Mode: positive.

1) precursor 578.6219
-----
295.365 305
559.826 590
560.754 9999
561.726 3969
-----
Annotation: The ion is C39H80NO+. A better scan would help confirm this. RT 68.5 min.

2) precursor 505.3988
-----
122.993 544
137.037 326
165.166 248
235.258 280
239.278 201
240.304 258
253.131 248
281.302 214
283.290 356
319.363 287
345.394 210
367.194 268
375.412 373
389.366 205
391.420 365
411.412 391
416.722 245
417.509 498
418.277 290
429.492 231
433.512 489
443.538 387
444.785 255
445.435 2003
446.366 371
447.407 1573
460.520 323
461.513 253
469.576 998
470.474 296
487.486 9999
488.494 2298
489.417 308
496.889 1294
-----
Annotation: Ion formula probably C30H53N2O4+. A better scan would help confirm this. RT 68.7 min.

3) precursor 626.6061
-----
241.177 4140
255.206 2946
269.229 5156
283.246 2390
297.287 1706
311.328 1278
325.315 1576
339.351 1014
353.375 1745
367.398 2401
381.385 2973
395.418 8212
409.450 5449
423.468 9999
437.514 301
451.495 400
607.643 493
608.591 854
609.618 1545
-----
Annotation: Ion formula probably C39H80NO4+. A better scan would help confirm this. RT 68.5 min.

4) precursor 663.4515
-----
95.085 330
109.101 273
439.204 1294 "C26H32O4P+"
495.266 9999 "C30H40O4P+"
551.329 6996 "C34H48O4P+"
607.391 1992 "C38H56O4P+ loss of C4H8"
-----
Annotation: [M+H]+ of C42H63O4P; probably Tris(2,4-di-tert-butylphenyl)phosphate, CC(C)(C)c1ccc(OP(=O)(Oc2ccc(C(C)(C)C)cc2C(C)(C)C)Oc2ccc(C(C)(C)C)cc2C(C)(C)C)c(C(C)(C)C)c1 or a near isomer. Class: Organic phosphoric acids and derivatives. RT 68.0 min.
Chance of each structure for C42H63O4P [M+H]+: Tris(2,4-di-tert-butylphenyl)phosphate, CC(C)(C)c1ccc(OP(=O)(Oc2ccc(C(C)(C)C)cc2C(C)(C)C)Oc2ccc(C(C)(C)C)cc2C(C)(C)C)c(C(C)(C)C)c1, p=0.40; tris(3,5-ditert-butylphenyl) phosphate, CC(C)(C)c1cc(OP(=O)(Oc2cc(C(C)(C)C)cc(C(C)(C)C)c2)Oc2cc(C(C)(C)C)cc(C(C)(C)C)c2)cc(C(C)(C)C)c1, p=0.04; other, p=0.56

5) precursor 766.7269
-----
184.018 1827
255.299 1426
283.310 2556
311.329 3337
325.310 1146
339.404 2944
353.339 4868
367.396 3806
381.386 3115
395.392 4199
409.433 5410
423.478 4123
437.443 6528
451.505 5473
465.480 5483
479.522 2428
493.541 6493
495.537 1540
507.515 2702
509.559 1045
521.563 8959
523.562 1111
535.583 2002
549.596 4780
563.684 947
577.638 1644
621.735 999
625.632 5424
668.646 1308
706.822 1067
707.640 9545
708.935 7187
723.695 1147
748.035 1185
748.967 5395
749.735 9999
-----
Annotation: Ion formula probably C48H96NO5+. RT 68.1 min.

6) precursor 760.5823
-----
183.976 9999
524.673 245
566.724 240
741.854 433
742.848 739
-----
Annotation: The ion is C42H83NO8P+. Class: Glycerophospholipids. A better scan would help confirm this. RT 68.6 min.

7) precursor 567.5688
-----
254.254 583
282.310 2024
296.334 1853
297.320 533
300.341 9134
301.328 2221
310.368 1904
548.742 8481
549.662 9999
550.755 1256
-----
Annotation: Ion formula probably C37H75O3+. This ion alone may not settle the call. RT 68.3 min.

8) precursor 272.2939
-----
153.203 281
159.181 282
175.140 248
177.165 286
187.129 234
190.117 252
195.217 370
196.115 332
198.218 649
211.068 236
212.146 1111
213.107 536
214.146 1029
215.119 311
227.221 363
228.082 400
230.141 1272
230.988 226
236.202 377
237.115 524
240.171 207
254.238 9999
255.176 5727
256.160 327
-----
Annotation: The ion is C17H38NO+. A better scan would help confirm this. Some main peaks are unassigned, so the spectrum may be mixed. RT 68.8 min.

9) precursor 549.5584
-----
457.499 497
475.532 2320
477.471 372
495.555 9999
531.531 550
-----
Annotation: Ion formula probably C37H73O2+. A better scan would help confirm this. Some main peaks are unassigned, so the spectrum may be mixed. RT 68.2 min.

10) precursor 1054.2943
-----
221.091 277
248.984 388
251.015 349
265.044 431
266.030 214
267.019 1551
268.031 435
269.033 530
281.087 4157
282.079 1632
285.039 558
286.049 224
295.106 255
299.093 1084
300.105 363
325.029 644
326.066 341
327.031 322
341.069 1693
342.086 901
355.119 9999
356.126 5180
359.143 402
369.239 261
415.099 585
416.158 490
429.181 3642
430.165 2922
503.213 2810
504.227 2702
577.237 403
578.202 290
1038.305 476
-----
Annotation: Likely siloxane background ion. A better scan would help confirm this. RT 68.2 min.

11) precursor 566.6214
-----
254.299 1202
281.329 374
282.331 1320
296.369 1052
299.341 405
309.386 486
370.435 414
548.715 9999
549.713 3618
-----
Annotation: The ion is C38H80NO+. A better scan would help confirm this. RT 68.4 min.

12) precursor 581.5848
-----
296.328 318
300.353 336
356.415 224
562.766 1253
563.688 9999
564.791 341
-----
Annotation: Likely inorganic or metal-containing ion. RT 68.8 min.

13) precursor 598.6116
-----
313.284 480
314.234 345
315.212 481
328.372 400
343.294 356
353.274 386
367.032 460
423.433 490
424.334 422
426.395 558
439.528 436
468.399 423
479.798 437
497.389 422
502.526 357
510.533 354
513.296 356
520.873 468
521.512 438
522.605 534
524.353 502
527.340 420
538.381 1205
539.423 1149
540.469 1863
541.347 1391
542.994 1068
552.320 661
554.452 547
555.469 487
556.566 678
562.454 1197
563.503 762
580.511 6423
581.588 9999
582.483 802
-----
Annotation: Ion formula probably C38H80NO3+. RT 68.8 min.

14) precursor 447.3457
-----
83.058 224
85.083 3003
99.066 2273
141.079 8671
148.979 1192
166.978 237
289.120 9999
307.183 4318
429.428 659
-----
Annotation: Ion formula probably C28H47O4+. A better scan would help confirm this. Some main peaks are unassigned, so the spectrum may be mixed. RT 68.4 min.

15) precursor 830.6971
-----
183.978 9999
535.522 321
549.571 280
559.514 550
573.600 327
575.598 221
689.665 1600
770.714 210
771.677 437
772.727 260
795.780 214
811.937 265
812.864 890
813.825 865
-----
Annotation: Ion formula probably C48H97NO7P+. A better scan would help confirm this. RT 68.8 min.

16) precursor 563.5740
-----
95.085 1429 "C7H11+"
97.101 1282 "C7H13+"
103.075 231 "C5H11O2+"
109.101 1088 "C8H13+"
111.080 169 "C7H11O+"
111.117 786 "C8H15+"
115.075 159
121.101 316 "C9H13+"
123.117 742 "C9H15+"
125.096 345 "C8H13O+"
125.133 318 "C9H17+"
135.117 438 "C10H15+"
137.133 477 "C10H17+"
139.112 466 "C9H15O+"
149.133 421 "C11H17+"
151.148 246 "C11H19+"
153.128 442 "C10H17O+"
157.123 156
163.148 395 "C12H19+"
167.143 327 "C11H19O+"
177.164 258 "C13H21+"
181.159 303 "C12H21O+"
191.180 199 "C14H23+"
195.175 244 "C13H23O+"
205.196 162
209.190 206 "C14H25O+"
223.206 165
229.217 172 "C14H29O2+"
243.232 166 "C15H31O2+"
257.248 166 "C16H33O2+"
271.263 158
299.294 154
489.503 389 "C34H65O+ loss of C4H10O"
509.530 4133 "C34H69O2+ loss of C4H6"
510.533 1050
563.577 9999 "precursor"
-----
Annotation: Ion formula probably C38H75O2+. A better scan would help confirm this. RT 68.8 min.

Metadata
Source: Homo sapiens
Mass spectrometer: LTQ Orbitrap Velos
Study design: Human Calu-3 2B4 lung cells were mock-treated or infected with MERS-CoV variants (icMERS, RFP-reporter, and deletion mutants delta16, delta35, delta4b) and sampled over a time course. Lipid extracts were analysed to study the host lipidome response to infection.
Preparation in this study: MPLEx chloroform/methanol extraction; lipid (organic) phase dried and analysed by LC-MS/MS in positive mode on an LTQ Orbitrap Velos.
This injection: time: 12 hours; material: Calu-3 2B4 cells; treatment: MERS-CoV delta4b mutant infection; method: lipidomics, positive mode
Project: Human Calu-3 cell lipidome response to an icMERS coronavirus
